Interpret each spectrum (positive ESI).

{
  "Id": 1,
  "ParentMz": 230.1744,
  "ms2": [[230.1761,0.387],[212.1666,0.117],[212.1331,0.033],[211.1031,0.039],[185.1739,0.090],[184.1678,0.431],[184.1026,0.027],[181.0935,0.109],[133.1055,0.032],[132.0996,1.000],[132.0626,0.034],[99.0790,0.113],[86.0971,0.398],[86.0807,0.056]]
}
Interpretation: Ion formula C12H24NO3+; adduct and structure open. This scan alone may not settle the call. Retention time: 4.2 min.

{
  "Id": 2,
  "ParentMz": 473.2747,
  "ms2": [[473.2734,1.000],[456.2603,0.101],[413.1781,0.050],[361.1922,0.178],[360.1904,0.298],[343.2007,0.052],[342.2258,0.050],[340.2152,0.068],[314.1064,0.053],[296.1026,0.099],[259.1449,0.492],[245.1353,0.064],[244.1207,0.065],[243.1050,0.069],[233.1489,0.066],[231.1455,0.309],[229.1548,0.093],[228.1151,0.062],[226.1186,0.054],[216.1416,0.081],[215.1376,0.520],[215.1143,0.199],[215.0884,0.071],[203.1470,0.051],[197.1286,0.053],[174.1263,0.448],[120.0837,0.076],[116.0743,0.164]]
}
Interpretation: Best ion formula, uncertain: C25H37N4O5+. This scan alone may not settle the call. Retention time: 3.7 min.
Peak formulas, by exact mass: 473.2734: C25H37N4O5+ (precursor); 361.1922: C23H25N2O2+; 360.1904: C19H26N3O4+; 342.2258: C18H32NO5+; 245.1353: C12H21O5+; 231.1455: C9H19N4O3+; 229.1548: C11H21N2O3+; 228.1151: C13H14N3O+; 226.1186: C10H16N3O3+; 215.1376: C10H19N2O3+; 215.1143: C8H15N4O3+; 197.1286: C10H17N2O2+; 174.1263: C12H16N+

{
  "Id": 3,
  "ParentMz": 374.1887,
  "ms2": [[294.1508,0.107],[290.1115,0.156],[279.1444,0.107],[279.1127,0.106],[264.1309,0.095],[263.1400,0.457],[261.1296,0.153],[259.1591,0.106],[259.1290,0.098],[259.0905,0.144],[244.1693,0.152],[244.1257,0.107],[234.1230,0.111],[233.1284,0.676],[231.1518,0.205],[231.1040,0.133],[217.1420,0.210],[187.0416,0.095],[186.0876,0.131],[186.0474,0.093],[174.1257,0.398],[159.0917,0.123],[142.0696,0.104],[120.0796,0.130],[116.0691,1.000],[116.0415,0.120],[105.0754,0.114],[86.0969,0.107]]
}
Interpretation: Low-mass fragments fit 116.0691 C5H10NO2+, 86.0969 C5H12N+. No confident formula. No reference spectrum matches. Retention time: 3.7 min.

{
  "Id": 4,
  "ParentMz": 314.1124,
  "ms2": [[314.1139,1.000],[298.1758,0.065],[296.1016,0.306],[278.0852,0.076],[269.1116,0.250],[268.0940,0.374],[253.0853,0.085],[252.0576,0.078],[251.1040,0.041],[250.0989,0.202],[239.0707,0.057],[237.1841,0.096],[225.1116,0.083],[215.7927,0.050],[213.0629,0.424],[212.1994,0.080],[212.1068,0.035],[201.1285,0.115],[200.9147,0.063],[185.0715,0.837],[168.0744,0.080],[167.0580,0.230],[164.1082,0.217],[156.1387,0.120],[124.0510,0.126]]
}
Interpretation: C16H16N3O4+; most likely C16H15N3O4 as [M+H]+. No structure assigned. This scan alone may not settle the call. Retention time: 4.0 min.
Peak formulas, by exact mass: 314.1139: C16H16N3O4+ (precursor); 296.1016: C16H14N3O3+ (H2O lost); 250.0989: C15H12N3O+ (CH2O2 + H2O lost); 239.0707: C15H11O3+ (CH5N3O lost); 212.1068: C14H14NO+; 185.0715: C11H9N2O+; 124.0510: C5H6N3O+

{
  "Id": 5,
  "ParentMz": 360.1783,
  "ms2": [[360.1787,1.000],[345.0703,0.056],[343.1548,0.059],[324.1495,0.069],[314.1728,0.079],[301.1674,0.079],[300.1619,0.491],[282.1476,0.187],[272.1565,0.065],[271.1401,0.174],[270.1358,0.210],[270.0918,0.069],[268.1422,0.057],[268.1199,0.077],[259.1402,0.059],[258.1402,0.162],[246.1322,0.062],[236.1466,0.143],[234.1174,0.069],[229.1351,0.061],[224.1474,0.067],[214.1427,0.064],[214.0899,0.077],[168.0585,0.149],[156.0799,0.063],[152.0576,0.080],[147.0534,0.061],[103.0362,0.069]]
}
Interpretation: Best ion formula, uncertain: C20H26NO5+. This scan alone may not settle the call. Retention time: 4.2 min.
Peak formulas, by exact mass: 360.1787: C20H26NO5+ (precursor); 343.1548: C20H23O5+ (NH3 lost); 314.1728: C19H24NO3+ (CH2O2 lost); 300.1619: C18H22NO3+ (C2H4O2 lost); 282.1476: C18H20NO2+ (C2H6O3 lost); 270.1358: C13H20NO5+ (C7H6 lost); 268.1199: C13H18NO5+ (C7H8 lost); 246.1322: C11H20NO5+; 214.1427: C11H20NO3+; 156.0799: C11H10N+

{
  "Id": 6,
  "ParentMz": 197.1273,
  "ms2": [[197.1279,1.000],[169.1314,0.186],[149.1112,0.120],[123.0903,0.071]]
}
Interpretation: C10H17N2O2+; most likely C10H16N2O2 as [M+H]+. No structure assigned. This scan alone may not settle the call. Retention time: 3.8 min.
Peak formulas, by exact mass: 197.1279: C10H17N2O2+ (precursor); 169.1314: C9H17N2O+ (CO lost); 123.0903: C7H11N2+ (C3H6O2 lost)

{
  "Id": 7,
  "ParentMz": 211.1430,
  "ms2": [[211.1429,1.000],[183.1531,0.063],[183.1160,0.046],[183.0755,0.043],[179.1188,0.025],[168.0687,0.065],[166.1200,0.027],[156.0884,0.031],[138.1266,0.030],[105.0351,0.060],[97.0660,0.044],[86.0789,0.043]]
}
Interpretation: Ion formula C11H19N2O2+; adduct and structure open. This scan alone may not settle the call. Retention time: 4.1 min.

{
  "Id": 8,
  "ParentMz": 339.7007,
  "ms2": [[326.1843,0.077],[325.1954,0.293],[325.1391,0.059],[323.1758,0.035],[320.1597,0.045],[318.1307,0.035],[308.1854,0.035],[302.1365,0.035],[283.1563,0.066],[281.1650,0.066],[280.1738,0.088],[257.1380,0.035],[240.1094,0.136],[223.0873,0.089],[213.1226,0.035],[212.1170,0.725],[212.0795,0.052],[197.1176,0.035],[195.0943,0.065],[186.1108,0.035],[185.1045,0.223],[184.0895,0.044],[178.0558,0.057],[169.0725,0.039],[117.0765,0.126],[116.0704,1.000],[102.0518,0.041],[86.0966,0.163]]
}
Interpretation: Low-mass fragments fit 116.0704 C5H10NO2+, 86.0966 C5H12N+. No confident formula. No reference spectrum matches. Retention time: 3.7 min.

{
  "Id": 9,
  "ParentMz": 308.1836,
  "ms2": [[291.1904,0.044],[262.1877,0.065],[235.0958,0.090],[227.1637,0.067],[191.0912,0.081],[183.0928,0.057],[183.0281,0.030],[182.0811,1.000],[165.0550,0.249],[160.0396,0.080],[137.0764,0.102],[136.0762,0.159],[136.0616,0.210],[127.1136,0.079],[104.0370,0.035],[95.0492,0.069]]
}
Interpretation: [M+H]+ of C17H25NO4; a weak lead is Tyr-C8:0, CCCCCCCC(=O)NC(Cc1ccc(O)cc1)C(=O)O or something close to it. Likely class: Carboxylic acids and derivatives. Retention time: 4.3 min.
Possible structures for C17H25NO4 [M+H]+ (probability): 0.13 Tyr-C8:0, CCCCCCCC(=O)NC(Cc1ccc(O)cc1)C(=O)O; 0.87 not listed
Peak formulas, by exact mass: 235.0958: C13H15O4+ (C4H11N lost); 227.1637: C13H23O3+ (C4H3NO lost); 182.0811: C9H12NO3+; 165.0550: C9H9O3+; 160.0396: C9H6NO2+; 136.0762: C8H10NO+; 136.0616: C4H10NO4+; 95.0492: C6H7O+

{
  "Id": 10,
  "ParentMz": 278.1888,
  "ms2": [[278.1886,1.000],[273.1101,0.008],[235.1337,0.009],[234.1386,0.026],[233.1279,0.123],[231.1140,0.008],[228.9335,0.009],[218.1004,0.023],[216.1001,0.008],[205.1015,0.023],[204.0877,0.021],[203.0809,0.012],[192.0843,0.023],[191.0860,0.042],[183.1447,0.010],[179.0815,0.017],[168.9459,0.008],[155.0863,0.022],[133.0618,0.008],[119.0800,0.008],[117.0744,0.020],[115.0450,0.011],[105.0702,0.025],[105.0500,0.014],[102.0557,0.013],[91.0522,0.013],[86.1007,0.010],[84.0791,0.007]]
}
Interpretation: Ion formula C20H24N+; adduct and structure open. This scan alone may not settle the call. Retention time: 4.1 min.

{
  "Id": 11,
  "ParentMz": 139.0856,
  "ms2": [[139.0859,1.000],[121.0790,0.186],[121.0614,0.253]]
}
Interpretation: Ion formula C7H11N2O+; adduct and structure open. This scan alone may not settle the call. Retention time: 4.2 min.

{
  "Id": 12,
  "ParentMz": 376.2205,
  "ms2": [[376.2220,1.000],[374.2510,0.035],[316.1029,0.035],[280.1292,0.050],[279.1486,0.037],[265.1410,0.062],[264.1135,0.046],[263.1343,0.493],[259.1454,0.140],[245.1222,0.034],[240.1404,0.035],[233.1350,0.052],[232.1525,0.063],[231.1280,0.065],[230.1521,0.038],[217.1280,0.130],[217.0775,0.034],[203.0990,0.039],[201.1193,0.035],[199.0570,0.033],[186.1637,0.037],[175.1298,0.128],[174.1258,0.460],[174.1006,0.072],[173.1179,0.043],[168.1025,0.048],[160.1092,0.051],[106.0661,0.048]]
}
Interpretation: Best ion formula, uncertain: C20H30N3O4+. Likely class: Carboxylic acids and derivatives. This scan alone may not settle the call. Retention time: 3.8 min.
Peak formulas, by exact mass: 376.2220: C20H30N3O4+ (precursor); 280.1292: C13H18N3O4+ (C7H12 lost); 279.1486: C18H19N2O+ (C2H11NO3 lost); 259.1454: C15H19N2O2+; 240.1404: C16H18NO+; 232.1525: C11H22NO4+; 174.1258: C12H16N+; 174.1006: C10H12N3+; 173.1179: C9H17O3+; 168.1025: C9H14NO2+; 106.0661: C7H8N+

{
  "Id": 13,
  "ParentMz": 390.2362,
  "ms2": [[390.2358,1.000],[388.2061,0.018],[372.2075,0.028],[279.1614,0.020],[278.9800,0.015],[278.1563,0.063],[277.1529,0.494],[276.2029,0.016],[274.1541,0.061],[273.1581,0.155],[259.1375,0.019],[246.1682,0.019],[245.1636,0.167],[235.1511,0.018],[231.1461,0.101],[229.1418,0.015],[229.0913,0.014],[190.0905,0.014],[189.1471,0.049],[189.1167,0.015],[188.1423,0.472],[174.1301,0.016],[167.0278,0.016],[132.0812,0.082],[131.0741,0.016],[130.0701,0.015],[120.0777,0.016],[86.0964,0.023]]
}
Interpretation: Best ion formula, uncertain: C21H32N3O4+. Retention time: 4.0 min.
Peak formulas, by exact mass: 390.2358: C21H32N3O4+ (precursor); 277.1529: C15H21N2O3+; 274.1541: C15H20N3O2+; 273.1581: C16H21N2O2+; 245.1636: C15H21N2O+; 188.1423: C13H18N+; 132.0812: C9H10N+; 86.0964: C5H12N+

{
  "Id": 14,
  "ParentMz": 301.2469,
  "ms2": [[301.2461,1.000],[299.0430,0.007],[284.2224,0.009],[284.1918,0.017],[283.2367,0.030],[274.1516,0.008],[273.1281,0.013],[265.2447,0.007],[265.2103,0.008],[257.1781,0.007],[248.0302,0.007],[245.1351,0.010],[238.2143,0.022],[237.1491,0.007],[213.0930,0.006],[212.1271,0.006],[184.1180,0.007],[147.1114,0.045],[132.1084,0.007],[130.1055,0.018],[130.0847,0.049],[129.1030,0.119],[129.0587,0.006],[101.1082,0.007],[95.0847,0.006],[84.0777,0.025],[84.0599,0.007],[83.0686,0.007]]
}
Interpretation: C16H33N2O3+; most likely C16H32N2O3 as [M+H]+. No structure assigned. Likely class: Carboxylic acids and derivatives. Retention time: 3.8 min.
Peak formulas, by exact mass: 301.2461: C16H33N2O3+ (precursor); 284.2224: C16H30NO3+ (NH3 lost); 283.2367: C16H31N2O2+ (H2O lost); 238.2143: C15H28NO+ (CH5NO2 lost); 147.1114: C6H15N2O2+; 130.0847: C6H12NO2+; 129.1030: C6H13N2O+; 101.1082: C5H13N2+; 95.0847: C7H11+

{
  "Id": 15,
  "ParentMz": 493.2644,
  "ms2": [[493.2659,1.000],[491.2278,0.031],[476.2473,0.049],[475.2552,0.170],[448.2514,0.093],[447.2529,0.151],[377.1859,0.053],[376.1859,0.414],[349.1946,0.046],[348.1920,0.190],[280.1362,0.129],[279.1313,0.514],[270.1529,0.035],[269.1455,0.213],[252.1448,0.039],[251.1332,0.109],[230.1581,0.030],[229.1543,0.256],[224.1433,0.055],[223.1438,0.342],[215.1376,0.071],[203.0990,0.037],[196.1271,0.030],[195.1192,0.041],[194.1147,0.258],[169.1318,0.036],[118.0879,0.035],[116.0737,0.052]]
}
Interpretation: C24H37N4O7+; most likely C24H36N4O7 as [M+H]+. No structure assigned. This scan alone may not settle the call. Retention time: 4.0 min.
Peak formulas, by exact mass: 493.2659: C24H37N4O7+ (precursor); 475.2552: C24H35N4O6+ (H2O lost); 376.1859: C19H26N3O5+; 270.1529: C10H24NO7+; 269.1455: C8H21N4O6+; 252.1448: C10H22NO6+; 251.1332: C8H19N4O5+; 229.1543: C11H21N2O3+; 224.1433: C16H18N+; 223.1438: C12H19N2O2+; 215.1376: C10H19N2O3+; 196.1271: C6H18N3O4+; 169.1318: C9H17N2O+; 118.0879: C5H12NO2+

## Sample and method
Sample origin: Staphylococcus warneri
MS platform: maXis
Sample: extract: methanol; material: bacterial culture supernatant extract; medium: Tryptic Soy Broth; setting: healthy human skin isolate
Dataset: Staphylococcus healthy skin isolates
Accession: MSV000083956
